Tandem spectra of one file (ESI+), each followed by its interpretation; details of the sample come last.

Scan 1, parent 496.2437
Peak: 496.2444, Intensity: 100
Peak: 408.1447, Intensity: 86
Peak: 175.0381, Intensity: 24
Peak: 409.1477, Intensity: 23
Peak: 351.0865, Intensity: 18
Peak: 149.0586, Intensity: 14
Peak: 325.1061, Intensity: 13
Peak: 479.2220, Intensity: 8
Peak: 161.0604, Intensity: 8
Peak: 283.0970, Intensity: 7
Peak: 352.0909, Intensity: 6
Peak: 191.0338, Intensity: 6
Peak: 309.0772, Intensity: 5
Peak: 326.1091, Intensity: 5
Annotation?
Ion C27H34N3O6+, likely [M+H]+ of C27H33N3O6; structure open. (p = 0.77). Eluted at 217 s.
Assigned peaks: 496.2444: C27H34N3O6+ precursor | 479.2220: C27H31N2O6+ (NH3 lost) | 408.1447: C23H22NO6+ (C4H12N2 lost) | 351.0865: C20H15O6+ | 325.1061: C19H17O5+ | 309.0772: C18H13O5+ | 283.0970: C17H15O4+ | 191.0338: C10H7O4+ | 175.0381: C10H7O3+ | 161.0604: C10H9O2+ | 149.0586: C9H9O2+
Ranked candidates for C27H33N3O6 [M+H]+: COc1ccc2cc1Oc1cc(cc(OC)c1O)C=CC(=O)NCCCCNCCCNC(=O)C=C2 (7%) | COc1cc2cc(OC)c1C=CC(=O)NCCCCNCCCNC(=O)C=Cc1ccc(O)c(c1)O2 (4%) | COc1cc2ccc1Oc1cc(cc(OC)c1O)C=CC(=O)NCCCCNCCCNC(=O)C=C2 (in silico) (4%) | not listed (85%)

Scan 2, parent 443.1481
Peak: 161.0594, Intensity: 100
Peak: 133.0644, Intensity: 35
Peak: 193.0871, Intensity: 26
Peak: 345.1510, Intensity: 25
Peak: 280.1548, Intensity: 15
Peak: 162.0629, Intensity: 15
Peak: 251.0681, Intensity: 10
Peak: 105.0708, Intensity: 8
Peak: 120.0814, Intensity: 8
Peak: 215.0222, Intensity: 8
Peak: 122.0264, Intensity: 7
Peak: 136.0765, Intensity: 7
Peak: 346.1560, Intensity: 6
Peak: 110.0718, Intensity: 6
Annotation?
Ion C19H27N2O8S+, likely [M+H]+ of C19H26N2O8S; structure open. (p = 0.82). Eluted at 218 s.
Assigned peaks: 280.1548: C15H22NO4+ | 161.0594: C10H9O2+ | 136.0765: C8H10NO+ | 133.0644: C9H9O+ | 122.0264: C3H8NO2S+ | 120.0814: C8H10N+ | 105.0708: C8H9+
Ranked candidates for C19H26N2O8S [M+H]+: N-gamma-glutamyl-S-sinapyl-cysteine, COc1cc(C=CCSCC(NC(=O)CCC(N)C(=O)O)C(=O)O)cc(OC)c1O (27%) | not listed (73%)

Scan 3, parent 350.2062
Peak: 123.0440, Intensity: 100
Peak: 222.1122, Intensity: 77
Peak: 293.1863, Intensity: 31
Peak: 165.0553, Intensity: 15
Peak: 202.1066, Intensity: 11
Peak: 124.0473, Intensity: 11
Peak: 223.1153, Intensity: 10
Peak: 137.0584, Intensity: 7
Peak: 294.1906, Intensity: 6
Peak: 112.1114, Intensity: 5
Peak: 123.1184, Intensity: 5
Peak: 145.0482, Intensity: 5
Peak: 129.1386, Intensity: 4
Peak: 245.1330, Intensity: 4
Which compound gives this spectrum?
Tentatively Ile-Ala-Phe, CCC(C)C(N)C(=O)NC(C)C(=O)NC(Cc1ccccc1)C(=O)O or a related isomer (C18H27N3O4, [M+H]+). A better scan would help confirm this. (p = 0.60). Eluted at 221 s.
Assigned peaks: 293.1863: C16H25N2O3+ (C2H3NO lost) | 222.1122: C12H16NO3+ | 202.1066: C9H16NO4+ | 165.0553: C9H9O3+ | 145.0482: C6H9O4+ | 137.0584: C8H9O2+ | 123.1184: C9H15+ | 123.0440: C7H7O2+ | 112.1114: C7H14N+
Ranked candidates for C18H27N3O4 [M+H]+: Ile-Ala-Phe, CCC(C)C(N)C(=O)NC(C)C(=O)NC(Cc1ccccc1)C(=O)O (60%) | Leu-Ala-Phe, CC(C)CC(N)C(=O)NC(C)C(=O)NC(Cc1ccccc1)C(=O)O (5%) | not listed (35%)

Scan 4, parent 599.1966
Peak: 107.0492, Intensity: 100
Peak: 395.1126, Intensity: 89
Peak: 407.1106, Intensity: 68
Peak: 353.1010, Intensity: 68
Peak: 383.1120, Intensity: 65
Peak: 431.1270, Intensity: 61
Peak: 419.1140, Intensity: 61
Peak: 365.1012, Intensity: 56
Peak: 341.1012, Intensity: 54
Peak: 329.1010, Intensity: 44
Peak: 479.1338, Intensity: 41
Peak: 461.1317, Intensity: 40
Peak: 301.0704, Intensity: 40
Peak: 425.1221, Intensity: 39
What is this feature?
[M+H]+ of C27H34O15, probably Phloretin + C-Hex, C-Hex, O=C(CCc1ccc(O)cc1)c1c(O)c(C2OC(CO)C(O)C(O)C2O)c(O)c(C2OC(CO)C(O)C(O)C2O)c1O. Class: Linear 1,3-diarylpropanoids. (p = 0.76). Eluted at 227 s.
Assigned peaks: 461.1317: C19H25O13+ | 341.1012: C19H17O6+ | 329.1010: C18H17O6+ | 301.0704: C16H13O6+ | 107.0492: C7H7O+ hydroxybenzyl
Ranked candidates for C27H34O15 [M+H]+: Phloretin + C-Hex, C-Hex, O=C(CCc1ccc(O)cc1)c1c(O)c(C2OC(CO)C(O)C(O)C2O)c(O)c(C2OC(CO)C(O)C(O)C2O)c1O (76%) | O=C(CCc1cc(C2OC(CO)C(O)C(O)C2O)c(O)c(C2OC(CO)C(O)C(O)C2O)c1)c1c(O)cc(O)cc1O (4%) | not listed (20%)

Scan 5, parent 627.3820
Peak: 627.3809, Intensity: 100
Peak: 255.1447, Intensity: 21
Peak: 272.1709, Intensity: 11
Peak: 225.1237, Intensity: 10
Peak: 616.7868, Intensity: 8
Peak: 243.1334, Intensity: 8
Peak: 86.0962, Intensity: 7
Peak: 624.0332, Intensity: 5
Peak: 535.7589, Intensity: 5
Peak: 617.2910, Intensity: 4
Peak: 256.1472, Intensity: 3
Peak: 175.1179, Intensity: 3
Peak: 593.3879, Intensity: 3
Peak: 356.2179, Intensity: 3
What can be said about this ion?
Ion C28H51N8O8+, likely [M+H]+ of C28H50N8O8; structure open. (p = 0.80). Eluted at 229 s.
Assigned peaks: 627.3809: C28H51N8O8+ precursor | 272.1709: C11H22N5O3+ | 225.1237: C11H17N2O3+ | 175.1179: C6H15N4O2+ | 86.0962: C5H12N+

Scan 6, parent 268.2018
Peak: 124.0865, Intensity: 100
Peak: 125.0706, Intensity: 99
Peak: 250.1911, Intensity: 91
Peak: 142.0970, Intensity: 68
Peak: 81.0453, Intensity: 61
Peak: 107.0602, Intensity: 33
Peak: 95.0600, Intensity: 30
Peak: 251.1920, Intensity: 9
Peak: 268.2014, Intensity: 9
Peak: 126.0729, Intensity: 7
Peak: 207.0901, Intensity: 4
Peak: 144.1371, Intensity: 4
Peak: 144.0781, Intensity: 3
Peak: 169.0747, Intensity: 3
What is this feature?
[M+H]+ of C14H25N3O2; best candidate, uncertain: CCCCCCCC(=O)NC(CO)Cc1cnc[nH]1. Class: Fatty Acyls. (p = 0.64). Eluted at 230 s.
Assigned peaks: 268.2014: C14H26N3O2+ precursor | 250.1911: C14H24N3O+ (H2O lost) | 142.0970: C6H12N3O+ | 125.0706: C6H9N2O+ | 124.0865: C6H10N3+ | 107.0602: C6H7N2+ | 95.0600: C5H7N2+ | 81.0453: C4H5N2+
Ranked candidates for C14H25N3O2 [M+H]+: CCCCCCCC(=O)NC(CO)Cc1cnc[nH]1 (64%) | not listed (36%)

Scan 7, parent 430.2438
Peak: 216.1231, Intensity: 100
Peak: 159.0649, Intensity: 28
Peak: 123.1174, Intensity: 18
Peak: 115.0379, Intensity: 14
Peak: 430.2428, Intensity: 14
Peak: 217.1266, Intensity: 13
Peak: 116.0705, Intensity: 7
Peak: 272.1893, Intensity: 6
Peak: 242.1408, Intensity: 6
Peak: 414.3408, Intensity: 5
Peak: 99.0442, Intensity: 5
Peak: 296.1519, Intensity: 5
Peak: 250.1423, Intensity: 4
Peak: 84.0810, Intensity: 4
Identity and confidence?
[M+H]+ of C21H35NO8, probably COC(=O)CCC(=O)OCCN1C(C)(C)CC(OC(=O)CCC(=O)OC)CC1(C)C. (p = 0.76). Eluted at 234 s.
Assigned peaks: 430.2428: C21H36NO8+ precursor | 296.1519: C15H22NO5+ | 250.1423: C14H20NO3+ | 242.1408: C12H20NO4+ | 216.1231: C10H18NO4+ | 159.0649: C7H11O4+ | 123.1174: C9H15+ | 116.0705: C5H10NO2+ | 115.0379: C5H7O3+ | 99.0442: C5H7O2+ | 84.0810: C5H10N+ tetrahydropyridinium (piperidine type)
Ranked candidates for C21H35NO8 [M+H]+: COC(=O)CCC(=O)OCCN1C(C)(C)CC(OC(=O)CCC(=O)OC)CC1(C)C (76%) | not listed (24%)

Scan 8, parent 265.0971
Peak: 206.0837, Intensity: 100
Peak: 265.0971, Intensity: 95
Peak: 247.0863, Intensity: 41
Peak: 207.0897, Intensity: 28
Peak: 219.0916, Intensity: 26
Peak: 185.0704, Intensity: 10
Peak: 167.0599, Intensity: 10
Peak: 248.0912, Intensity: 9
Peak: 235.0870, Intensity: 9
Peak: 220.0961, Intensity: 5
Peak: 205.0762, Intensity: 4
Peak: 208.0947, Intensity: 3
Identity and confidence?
[M+H]+ of C16H12N2O2, probably Perlolyrine, OCc1ccc(-c2nccc3c2[nH]c2ccccc23)o1. (p = 0.74). Eluted at 235 s.
Assigned peaks: 265.0971: C16H13N2O2+ precursor | 247.0863: C16H11N2O+ (H2O lost) | 235.0870: C15H11N2O+ (CH2O lost) | 219.0916: C15H11N2+ (CH2O2 lost) | 185.0704: C11H9N2O+ (C5H4O lost) | 167.0599: C11H7N2+ (C5H6O2 lost)
Ranked candidates for C16H12N2O2 [M+H]+: Perlolyrine, OCc1ccc(-c2nccc3c2[nH]c2ccccc23)o1 (74%) | not listed (26%)

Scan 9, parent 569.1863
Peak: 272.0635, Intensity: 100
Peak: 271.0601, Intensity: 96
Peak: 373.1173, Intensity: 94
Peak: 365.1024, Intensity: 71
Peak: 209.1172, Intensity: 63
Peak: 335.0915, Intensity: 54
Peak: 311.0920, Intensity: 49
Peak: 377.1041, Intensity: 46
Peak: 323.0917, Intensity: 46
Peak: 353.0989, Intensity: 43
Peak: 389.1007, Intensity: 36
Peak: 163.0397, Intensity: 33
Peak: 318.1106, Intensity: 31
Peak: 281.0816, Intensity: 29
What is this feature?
Ion C26H33O14+, likely [M+H]+ of C26H32O14; structure open. A better scan would help confirm this. (p = 0.87). Eluted at 239 s.
Assigned peaks: 389.1007: C23H17O6+ | 377.1041: C15H21O11+ | 311.0920: C18H15O5+ | 281.0816: C17H13O4+ | 271.0601: C15H11O5+ | 209.1172: C12H17O3+ | 163.0397: C9H7O3+
Ranked candidates for C26H32O14 [M+H]+: O=C(CCc1ccc(O)cc1)c1c(O)cc(O)cc1OC1OC(COC2OCC(O)C(O)C2O)C(O)C(O)C1O (25%) | Phloretin xylosyl-galactoside, O=C(CCc1ccc(O)cc1)c1c(O)cc(O)cc1OC1OC(CO)C(O)C(O)C1OC1OC(CO)C(O)C1O (3%) | not listed (72%)

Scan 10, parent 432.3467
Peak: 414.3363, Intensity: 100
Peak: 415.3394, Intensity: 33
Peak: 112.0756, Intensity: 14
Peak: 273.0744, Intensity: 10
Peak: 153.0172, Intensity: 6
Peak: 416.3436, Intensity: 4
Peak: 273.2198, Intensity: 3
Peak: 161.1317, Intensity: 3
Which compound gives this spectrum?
Tentatively CC1CNC2C(C)C3C(CC4C5CCC6CC(O)CCC6(C)C5CCC43C)OC2(O)C1 or a related isomer (C27H45NO3, [M+H]+). Class: Steroids and steroid derivatives. (p = 0.51). Eluted at 241 s.
Assigned peaks: 414.3363: C27H44NO2+ (H2O lost) | 112.0756: C6H10NO+
Ranked candidates for C27H45NO3 [M+H]+: CC1CNC2C(C)C3C(CC4C5CCC6CC(O)CCC6(C)C5CCC43C)OC2(O)C1 (35%) | CC1CNC2(CC1O)OC1CC3C4CCC5CC(O)CCC5(C)C4CCC3(C)C1C2C (6%) | Peimine, CC1CCC2N(C1)CC1C3CC4C(CC(O)C5CC(O)CCC54C)C3CCC1C2(C)O (3%) | not listed (56%)

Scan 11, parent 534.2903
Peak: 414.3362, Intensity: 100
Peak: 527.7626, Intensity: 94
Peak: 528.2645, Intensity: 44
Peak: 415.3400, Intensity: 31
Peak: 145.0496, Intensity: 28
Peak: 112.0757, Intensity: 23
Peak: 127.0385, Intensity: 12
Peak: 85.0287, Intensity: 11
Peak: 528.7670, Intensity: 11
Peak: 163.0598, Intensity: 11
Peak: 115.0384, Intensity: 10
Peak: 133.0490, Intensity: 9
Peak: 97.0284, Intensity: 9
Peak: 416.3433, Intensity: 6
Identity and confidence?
Tentative composition C25H44NO11+. Much of the strong signal is not assigned to this ion. Eluted at 242 s.

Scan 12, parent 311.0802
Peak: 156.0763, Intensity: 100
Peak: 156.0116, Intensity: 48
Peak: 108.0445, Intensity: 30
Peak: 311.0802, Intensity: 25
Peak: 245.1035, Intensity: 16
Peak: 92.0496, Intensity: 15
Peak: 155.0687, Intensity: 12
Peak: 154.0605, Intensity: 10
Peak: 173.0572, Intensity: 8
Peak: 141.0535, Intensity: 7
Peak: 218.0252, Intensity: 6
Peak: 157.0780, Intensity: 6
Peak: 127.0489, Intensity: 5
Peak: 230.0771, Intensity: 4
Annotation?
[M+H]+ of C12H14N4O4S, probably Sulfadimethoxine, COc1cc(NS(=O)(=O)c2ccc(N)cc2)nc(OC)n1. (p = 0.78). Eluted at 260 s.
Assigned peaks: 311.0802: C12H15N4O4S+ precursor | 245.1035: C12H13N4O2+ (H2O2S lost) | 218.0252: C11H8NO2S+ (CH7N3O2 lost) | 156.0763: C6H10N3O2+ | 156.0116: C6H6NO2S+ | 154.0605: C6H8N3O2+ | 141.0535: C7H9O3+ | 127.0489: C5H7N2O2+ | 108.0445: C6H6NO+ | 92.0496: C6H6N+
Ranked candidates for C12H14N4O4S [M+H]+: Sulfadimethoxine, COc1cc(NS(=O)(=O)c2ccc(N)cc2)nc(OC)n1 (78%) | sulphamoprine, COc1cc(OC)nc(NS(=O)(=O)c2ccc(N)cc2)n1 (9%) | Sulfadoxine, COc1ncnc(NS(=O)(=O)c2ccc(N)cc2)c1OC (5%) | not listed (8%)

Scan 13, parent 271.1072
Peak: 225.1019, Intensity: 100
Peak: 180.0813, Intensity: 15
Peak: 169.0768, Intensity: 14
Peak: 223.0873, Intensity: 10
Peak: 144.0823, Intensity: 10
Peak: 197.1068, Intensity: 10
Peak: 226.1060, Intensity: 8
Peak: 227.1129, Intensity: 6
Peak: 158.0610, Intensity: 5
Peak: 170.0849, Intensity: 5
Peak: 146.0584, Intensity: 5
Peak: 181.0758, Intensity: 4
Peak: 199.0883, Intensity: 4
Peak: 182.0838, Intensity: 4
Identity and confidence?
Ion C15H15N2O3+, likely [M+H]+ of C15H14N2O3; structure open. Class: Indoles and derivatives. A better scan would help confirm this. (p = 0.89). Eluted at 263 s.
Assigned peaks: 225.1019: C14H13N2O+ (CH2O2 lost) | 223.0873: C14H11N2O+ (CH4O2 lost) | 199.0883: C12H11N2O+ (C3H4O2 lost) | 197.1068: C13H13N2+ (C2H2O3 lost) | 181.0758: C12H9N2+ (C3H6O3 lost) | 180.0813: C13H10N+ (C2H5NO3 lost) | 169.0768: C11H9N2+ | 158.0610: C10H8NO+ | 146.0584: C9H8NO+ | 144.0823: C10H10N+
Ranked candidates for C15H14N2O3 [M+H]+: Cuscutamine, O=C(O)C1Cc2c([nH]c3ccccc23)C2CCC(=O)N12 (27%) | O=C(O)C1c2[nH]c3ccccc3c2C2CCCN1C2=O (5%) | not listed (68%)

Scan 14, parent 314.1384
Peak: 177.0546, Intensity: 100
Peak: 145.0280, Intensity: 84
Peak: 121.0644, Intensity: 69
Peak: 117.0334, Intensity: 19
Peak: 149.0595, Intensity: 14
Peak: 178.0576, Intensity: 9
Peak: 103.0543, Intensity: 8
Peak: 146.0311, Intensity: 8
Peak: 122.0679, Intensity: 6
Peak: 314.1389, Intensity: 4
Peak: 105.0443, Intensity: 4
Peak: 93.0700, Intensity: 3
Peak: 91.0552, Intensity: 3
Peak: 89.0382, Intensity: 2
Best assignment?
Ion formula C18H20NO4+; adduct and structure open. A better scan would help confirm this. (p = 0.96). Eluted at 266 s.
Assigned peaks: 314.1389: C18H20NO4+ precursor | 177.0546: C10H9O3+ | 149.0595: C9H9O2+ | 145.0280: C9H5O2+ | 121.0644: C8H9O+ | 117.0334: C8H5O+ | 103.0543: C8H7+

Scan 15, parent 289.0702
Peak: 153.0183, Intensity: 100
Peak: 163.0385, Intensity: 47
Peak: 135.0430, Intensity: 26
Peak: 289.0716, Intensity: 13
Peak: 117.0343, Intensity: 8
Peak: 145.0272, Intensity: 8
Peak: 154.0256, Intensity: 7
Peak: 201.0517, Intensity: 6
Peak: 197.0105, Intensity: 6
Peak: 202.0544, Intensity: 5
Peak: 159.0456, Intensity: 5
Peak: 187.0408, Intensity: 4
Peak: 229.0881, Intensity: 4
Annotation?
Likely Eriodictyol, O=C1CC(c2ccc(O)c(O)c2)Oc2cc(O)cc(O)c21 or a close isomer (C15H12O6, [M+H]+). (p = 0.85). Eluted at 266 s.
Assigned peaks: 289.0716: C15H13O6+ precursor | 163.0385: C9H7O3+ | 153.0183: C7H5O4+ | 145.0272: C9H5O2+ | 135.0430: C8H7O2+ | 117.0343: C8H5O+
Ranked candidates for C15H12O6 [M+H]+: Eriodictyol, O=C1CC(c2ccc(O)c(O)c2)Oc2cc(O)cc(O)c21 (45%) | 2',3,4,4',6'-pentahydroxychalcone, O=C(C=Cc1ccc(O)c(O)c1)c1c(O)cc(O)cc1O (22%) | not listed (33%)

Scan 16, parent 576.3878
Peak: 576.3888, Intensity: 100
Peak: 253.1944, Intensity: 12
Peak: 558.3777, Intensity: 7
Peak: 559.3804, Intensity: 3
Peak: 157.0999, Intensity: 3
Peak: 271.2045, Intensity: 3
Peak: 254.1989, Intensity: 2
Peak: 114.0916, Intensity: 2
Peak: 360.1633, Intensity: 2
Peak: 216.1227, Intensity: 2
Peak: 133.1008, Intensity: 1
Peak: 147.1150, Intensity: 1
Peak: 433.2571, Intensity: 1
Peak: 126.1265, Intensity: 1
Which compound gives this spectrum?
Tentative composition C33H54NO7+. (p = 0.69). Eluted at 268 s.
Assigned peaks: 576.3888: C33H54NO7+ precursor | 558.3777: C33H52NO6+ (H2O lost) | 433.2571: C25H37O6+ | 271.2045: C19H27O+ | 253.1944: C19H25+ | 216.1227: C10H18NO4+ | 157.0999: C12H13+ | 147.1150: C11H15+ | 133.1008: C10H13+ | 126.1265: C8H16N+ | 114.0916: C6H12NO+
Ranked candidates for C33H53NO7 [M+H]+: 3beta-{O-glucopyranosyloxy}-22alphaN-spirosol-5-ene, CC1CCC2(NC1)OC1CC3C4CC=C5CC(OC6OC(CO)C(O)C(O)C6O)CCC5(C)C4CCC3(C)C1C2C (50%) | not listed (50%)

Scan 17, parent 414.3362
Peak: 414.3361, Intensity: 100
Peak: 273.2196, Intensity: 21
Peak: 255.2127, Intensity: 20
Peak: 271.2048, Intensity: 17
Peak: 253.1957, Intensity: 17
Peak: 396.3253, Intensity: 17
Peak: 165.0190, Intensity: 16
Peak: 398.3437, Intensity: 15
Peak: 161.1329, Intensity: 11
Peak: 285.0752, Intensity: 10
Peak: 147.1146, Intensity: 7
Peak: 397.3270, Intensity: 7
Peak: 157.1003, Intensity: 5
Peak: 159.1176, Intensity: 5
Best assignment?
[M+H]+ of C27H43NO2; best candidate, uncertain: Solasodine, CC1CCC2(NC1)OC1CC3C4CC=C5CC(O)CCC5(C)C4CCC3(C)C1C2C. Class: Steroids and steroid derivatives. (p = 0.56). Eluted at 269 s.
Assigned peaks: 414.3361: C27H44NO2+ precursor | 396.3253: C27H42NO+ (H2O lost) | 273.2196: C19H29O+ | 271.2048: C19H27O+ | 255.2127: C19H27+ | 253.1957: C19H25+ | 161.1329: C12H17+ | 159.1176: C12H15+ | 157.1003: C12H13+ | 147.1146: C11H15+
Ranked candidates for C27H43NO2 [M+H]+: Solasodine, CC1CCC2(NC1)OC1CC3C4CC=C5CC(O)CCC5(C)C4CCC3(C)C1C2C (56%) | CC1CCC2(NC1)OC1CC3C4CCC5CCC=C(O)C5(C)C4CCC3(C)C1C2C (3%) | not listed (41%)

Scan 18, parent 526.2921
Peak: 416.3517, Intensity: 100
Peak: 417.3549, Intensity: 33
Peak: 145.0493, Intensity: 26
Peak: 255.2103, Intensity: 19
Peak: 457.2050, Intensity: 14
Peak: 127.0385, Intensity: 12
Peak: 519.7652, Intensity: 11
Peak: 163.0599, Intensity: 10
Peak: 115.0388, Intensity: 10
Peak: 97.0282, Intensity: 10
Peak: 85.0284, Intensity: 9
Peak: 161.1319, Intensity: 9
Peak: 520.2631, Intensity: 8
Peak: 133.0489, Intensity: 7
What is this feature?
Tentative composition C29H40N3O6+. A better scan would help confirm this. Much of the strong signal is not assigned to this ion. Eluted at 271 s.

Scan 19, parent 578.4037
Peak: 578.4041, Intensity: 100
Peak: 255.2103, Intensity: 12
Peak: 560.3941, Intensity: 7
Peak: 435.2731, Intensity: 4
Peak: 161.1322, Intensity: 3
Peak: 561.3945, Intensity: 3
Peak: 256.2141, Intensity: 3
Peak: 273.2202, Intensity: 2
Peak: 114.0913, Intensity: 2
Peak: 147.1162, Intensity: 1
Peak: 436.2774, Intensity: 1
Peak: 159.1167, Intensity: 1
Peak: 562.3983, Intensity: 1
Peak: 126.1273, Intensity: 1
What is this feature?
Likely CC1CCC2(NC1)OC1CC3C4CCC5CC(OC6OC(CO)C(O)C(O)C6O)CCC5(C)C4CCC3(C)C1C2C or a close isomer (C33H55NO7, [M+H]+). Class: Steroids and steroid derivatives. (p = 0.71). Eluted at 273 s.
Assigned peaks: 578.4041: C33H56NO7+ precursor | 560.3941: C33H54NO6+ (H2O lost) | 435.2731: C25H39O6+ | 273.2202: C19H29O+ | 255.2103: C19H27+ | 161.1322: C12H17+ | 159.1167: C12H15+ | 147.1162: C11H15+ | 126.1273: C8H16N+ | 114.0913: C6H12NO+
Ranked candidates for C33H55NO7 [M+H]+: CC1CCC2(NC1)OC1CC3C4CCC5CC(OC6OC(CO)C(O)C(O)C6O)CCC5(C)C4CCC3(C)C1C2C (71%) | not listed (29%)

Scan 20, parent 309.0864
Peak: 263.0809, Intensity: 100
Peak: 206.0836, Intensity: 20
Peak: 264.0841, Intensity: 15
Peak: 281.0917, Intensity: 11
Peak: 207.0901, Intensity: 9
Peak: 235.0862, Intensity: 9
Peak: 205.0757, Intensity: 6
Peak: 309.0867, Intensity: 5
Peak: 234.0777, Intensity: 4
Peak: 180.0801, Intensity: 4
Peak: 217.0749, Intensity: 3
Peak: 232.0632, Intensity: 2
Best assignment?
[M+H]+ of C17H12N2O4, probably Flazin, O=C(O)c1cc2c([nH]c3ccccc32)c(-c2ccc(CO)o2)n1. Class: Harmala alkaloids. (p = 0.81). Eluted at 274 s.
Assigned peaks: 309.0867: C17H13N2O4+ precursor | 281.0917: C16H13N2O3+ (CO lost) | 263.0809: C16H11N2O2+ (CH2O2 lost) | 235.0862: C15H11N2O+ (C2H2O3 lost) | 207.0901: C14H11N2+ | 205.0757: C14H9N2+
Ranked candidates for C17H12N2O4 [M+H]+: Flazin, O=C(O)c1cc2c([nH]c3ccccc32)c(-c2ccc(CO)o2)n1 (81%) | not listed (19%)

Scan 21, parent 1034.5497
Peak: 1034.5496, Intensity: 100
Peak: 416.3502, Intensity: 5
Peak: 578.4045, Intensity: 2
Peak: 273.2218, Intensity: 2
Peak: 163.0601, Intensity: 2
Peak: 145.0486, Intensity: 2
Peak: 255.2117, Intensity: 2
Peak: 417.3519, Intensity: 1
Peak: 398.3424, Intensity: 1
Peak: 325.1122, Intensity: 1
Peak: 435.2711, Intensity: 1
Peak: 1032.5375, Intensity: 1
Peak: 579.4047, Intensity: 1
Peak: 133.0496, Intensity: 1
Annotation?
Likely Tomatine, CC1CCC2(NC1)OC1CC3C4CCC5CC(OC6OC(CO)C(OC7OC(CO)C(O)C(OC8OCC(O)C(O)C8O)C7OC7OC(CO)C(O)C(O)C7O)C(O)C6O)CCC5(C)C4CCC3(C)C1C2C or a close isomer (C50H83NO21, [M+H]+). Class: Steroids and steroid derivatives. (p = 0.88). Eluted at 275 s.
Assigned peaks: 1034.5496: C50H84NO21+ precursor | 578.4045: C33H56NO7+ | 416.3502: C27H46NO2+ | 398.3424: C27H44NO+ | 325.1122: C12H21O10+ | 273.2218: C19H29O+ | 255.2117: C19H27+ | 163.0601: C6H11O5+ | 145.0486: C6H9O4+ | 133.0496: C5H9O4+
Ranked candidates for C50H83NO21 [M+H]+: Tomatine, CC1CCC2(NC1)OC1CC3C4CCC5CC(OC6OC(CO)C(OC7OC(CO)C(O)C(OC8OCC(O)C(O)C8O)C7OC7OC(CO)C(O)C(O)C7O)C(O)C6O)CCC5(C)C4CCC3(C)C1C2C (88%) | CC1CCC2(NC1)OC1CC3C4CCC5CC(OC6OC(CO)C(OC7OC(CO)C(OC8OCC(O)C(O)C8O)C(O)C7OC7OC(CO)C(O)C(O)C7O)C(O)C6O)CCC5(C)C4CCC3(C)C1C2C (4%) | not listed (8%)

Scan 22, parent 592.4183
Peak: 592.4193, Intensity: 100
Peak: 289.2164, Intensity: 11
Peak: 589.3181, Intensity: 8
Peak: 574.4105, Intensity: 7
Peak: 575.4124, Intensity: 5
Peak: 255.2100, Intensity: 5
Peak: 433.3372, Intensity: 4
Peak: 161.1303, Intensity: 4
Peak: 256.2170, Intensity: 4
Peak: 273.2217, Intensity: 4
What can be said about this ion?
Ion C34H58NO7+, likely [M+H]+ of C34H57NO7; structure open. A better scan would help confirm this. (p = 0.78). Eluted at 283 s.
Assigned peaks: 592.4193: C34H58NO7+ precursor | 574.4105: C34H56NO6+ (H2O lost) | 289.2164: C19H29O2+ | 273.2217: C19H29O+ | 255.2100: C19H27+ | 161.1303: C12H17+
Ranked candidates for C34H57NO7 [M+H]+: CC1CCC2(OC3CC4C5CCC6CC(OC7OC(CO)C(O)C(O)C7O)CCC6(C)C5CCC4(C)C3C2C)N(C)C1 (in silico) (13%) | not listed (87%)

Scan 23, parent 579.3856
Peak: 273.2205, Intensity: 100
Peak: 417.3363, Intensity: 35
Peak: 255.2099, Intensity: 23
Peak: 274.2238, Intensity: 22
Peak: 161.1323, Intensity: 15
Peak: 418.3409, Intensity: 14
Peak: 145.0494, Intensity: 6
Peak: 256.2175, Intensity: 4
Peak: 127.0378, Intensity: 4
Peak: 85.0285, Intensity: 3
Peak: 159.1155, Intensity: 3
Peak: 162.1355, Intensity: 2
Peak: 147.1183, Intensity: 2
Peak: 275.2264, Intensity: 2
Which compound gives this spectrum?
Likely Timosaponin a1, CC1CCC2(OC1)OC1CC3C4CCC5CC(OC6OC(CO)C(O)C(O)C6O)CCC5(C)C4CCC3(C)C1C2C or a close isomer (C33H54O8, [M+H]+). (p = 0.72). Eluted at 306 s.
Assigned peaks: 417.3363: C27H45O3+ | 273.2205: C19H29O+ | 255.2099: C19H27+ | 161.1323: C12H17+ | 145.0494: C6H9O4+
Ranked candidates: Timosaponin a1, CC1CCC2(OC1)OC1CC3C4CCC5CC(OC6OC(CO)C(O)C(O)C6O)CCC5(C)C4CCC3(C)C1C2C as [M+H]+ (20%) | Asparagoside B, CC(CCC1(O)OC2CC3C4CCC5CC(O)CCC5(C)C4CCC3(C)C2C1C)COC1OC(CO)C(O)C(O)C1O as [M+H-H2O]+ (7%) | not listed (73%)

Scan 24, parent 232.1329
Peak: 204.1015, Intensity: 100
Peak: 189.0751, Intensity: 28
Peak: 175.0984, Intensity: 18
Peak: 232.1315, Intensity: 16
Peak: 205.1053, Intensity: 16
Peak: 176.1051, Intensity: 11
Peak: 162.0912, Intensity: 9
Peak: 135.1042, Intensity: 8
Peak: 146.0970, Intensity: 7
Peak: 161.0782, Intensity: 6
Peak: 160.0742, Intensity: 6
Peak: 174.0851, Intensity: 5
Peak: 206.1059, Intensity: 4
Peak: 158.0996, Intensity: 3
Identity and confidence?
Ion formula C14H18NO2+; adduct and structure open. A better scan would help confirm this. (p = 0.92). Eluted at 312 s.
Assigned peaks: 232.1315: C14H18NO2+ precursor | 204.1015: C12H14NO2+ (C2H4 lost) | 176.1051: C11H14NO+ (C3H4O lost) | 162.0912: C10H12NO+ (C4H6O lost) | 160.0742: C10H10NO+ (C4H8O lost) | 146.0970: C10H12N+ (C4H6O2 lost)
Ranked candidates for C14H17NO2 [M+H]+: 6-ethoxy-2,2,4-trimethylquinolin-8-one, CCOC1=CC(=O)C2=NC(C)(C)C=C(C)C2=C1 (14%) | not listed (86%)

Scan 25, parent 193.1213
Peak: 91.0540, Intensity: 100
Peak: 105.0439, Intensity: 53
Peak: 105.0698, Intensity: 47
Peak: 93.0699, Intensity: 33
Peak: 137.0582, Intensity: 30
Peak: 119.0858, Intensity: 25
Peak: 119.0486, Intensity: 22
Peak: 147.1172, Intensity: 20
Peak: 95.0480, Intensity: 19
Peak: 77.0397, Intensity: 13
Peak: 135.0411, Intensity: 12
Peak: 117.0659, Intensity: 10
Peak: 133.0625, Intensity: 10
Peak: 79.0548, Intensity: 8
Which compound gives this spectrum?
[M+H]+ of C12H16O2; best candidate, uncertain: Senkyunolide A, CCCCC1OC(=O)C2=C1CCC=C2. (p = 0.57). Eluted at 353 s.
Assigned peaks: 147.1172: C11H15+ (CH2O2 lost) | 137.0582: C8H9O2+ (C4H8 lost) | 119.0858: C9H11+ (C3H6O2 lost) | 119.0486: C8H7O+ (C4H10O lost) | 105.0698: C8H9+ (C4H8O2 lost) | 95.0480: C6H7O+ (C6H10O lost) | 93.0699: C7H9+ | 91.0540: C7H7+ | 79.0548: C6H7+ | 77.0397: C6H5+
Ranked candidates for C12H16O2 [M+H]+: Senkyunolide A, CCCCC1OC(=O)C2=C1CCC=C2 (57%) | 3-butan-2-yl-4,5-dihydro-3H-2-benzofuran-1-one, CCC(C)C1OC(=O)C2=C1CCC=C2 (5%) | not listed (38%)

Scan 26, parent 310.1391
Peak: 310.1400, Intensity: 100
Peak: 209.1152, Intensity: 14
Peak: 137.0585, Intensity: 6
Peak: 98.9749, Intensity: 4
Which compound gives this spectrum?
Tentative composition C17H21NNaO3+. A better scan would help confirm this. Eluted at 355 s.

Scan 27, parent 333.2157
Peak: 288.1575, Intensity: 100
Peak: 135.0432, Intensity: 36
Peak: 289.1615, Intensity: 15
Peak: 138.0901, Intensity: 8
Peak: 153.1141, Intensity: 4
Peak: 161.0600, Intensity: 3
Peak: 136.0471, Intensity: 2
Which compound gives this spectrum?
Tentative composition C19H29N2O3+. A better scan would help confirm this. (p = 0.69). Eluted at 357 s.
Assigned peaks: 288.1575: C17H22NO3+ (C2H7N lost) | 138.0901: C8H12NO+ | 135.0432: C8H7O2+

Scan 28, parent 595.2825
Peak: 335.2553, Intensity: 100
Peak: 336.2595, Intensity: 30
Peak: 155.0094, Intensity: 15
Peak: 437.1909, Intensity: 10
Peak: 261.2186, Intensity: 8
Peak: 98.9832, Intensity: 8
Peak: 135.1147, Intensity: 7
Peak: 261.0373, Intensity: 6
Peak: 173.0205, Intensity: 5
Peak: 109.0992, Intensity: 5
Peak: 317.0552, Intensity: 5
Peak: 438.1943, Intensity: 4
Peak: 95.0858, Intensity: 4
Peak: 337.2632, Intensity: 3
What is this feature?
Probably LPI 18:3, C27H47O12P, as [M+H]+. (p = 0.77). Eluted at 378 s.
Assigned peaks: 437.1909: C19H34O9P+ | 335.2553: C21H35O3+ | 261.2186: C18H29O+ | 173.0205: C3H10O6P+ | 155.0094: C3H8O5P+ | 135.1147: C10H15+ | 109.0992: C8H13+ | 98.9832: H4O4P+

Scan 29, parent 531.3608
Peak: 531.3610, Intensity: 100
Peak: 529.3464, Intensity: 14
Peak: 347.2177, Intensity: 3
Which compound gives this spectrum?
Tentative composition C30H52NaO6+. A better scan would help confirm this. Eluted at 383 s.

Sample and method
Source given for the study: food metagenome
Acquired on: maXis
Preparation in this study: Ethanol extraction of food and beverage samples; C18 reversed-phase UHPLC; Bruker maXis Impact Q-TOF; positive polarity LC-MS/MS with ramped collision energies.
Material: food and beverage
Extract: ethanol
Method: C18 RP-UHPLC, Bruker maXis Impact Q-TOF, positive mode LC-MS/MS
Dataset: Global Foodomics dataset 3500
